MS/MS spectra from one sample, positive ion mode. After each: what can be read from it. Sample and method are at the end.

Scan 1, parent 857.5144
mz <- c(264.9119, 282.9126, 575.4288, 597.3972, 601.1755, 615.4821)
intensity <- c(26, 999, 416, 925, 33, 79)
ann <- c(NA, NA, NA, "C31H58NaO9+", NA, NA)
Result: Likely the lipid PI 34:2 (C43H79O13P, [M+Na]+). A better scan would help confirm this. Retention 15.0 min.

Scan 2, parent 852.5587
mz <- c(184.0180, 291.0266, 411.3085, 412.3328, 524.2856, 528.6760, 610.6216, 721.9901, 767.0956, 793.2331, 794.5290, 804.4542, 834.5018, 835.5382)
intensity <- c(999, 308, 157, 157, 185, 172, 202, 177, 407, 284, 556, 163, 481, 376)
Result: Best ion formula, uncertain: C48H79NNaO10+. This ion alone may not settle the call. Retention 15.0 min.

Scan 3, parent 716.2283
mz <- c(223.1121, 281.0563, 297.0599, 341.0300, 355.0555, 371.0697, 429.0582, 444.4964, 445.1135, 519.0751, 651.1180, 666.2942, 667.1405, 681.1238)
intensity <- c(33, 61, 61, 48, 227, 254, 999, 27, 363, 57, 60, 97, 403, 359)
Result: Reads as siloxane background ion. A better scan would help confirm this. Retention 15.1 min.

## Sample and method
Species: Homo sapiens
Mass spectrometer: LTQ Velos ETD
Method: LC-MS/MS lipidomics, positive mode
Clinical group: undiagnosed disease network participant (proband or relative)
Material: blood plasma
Dataset: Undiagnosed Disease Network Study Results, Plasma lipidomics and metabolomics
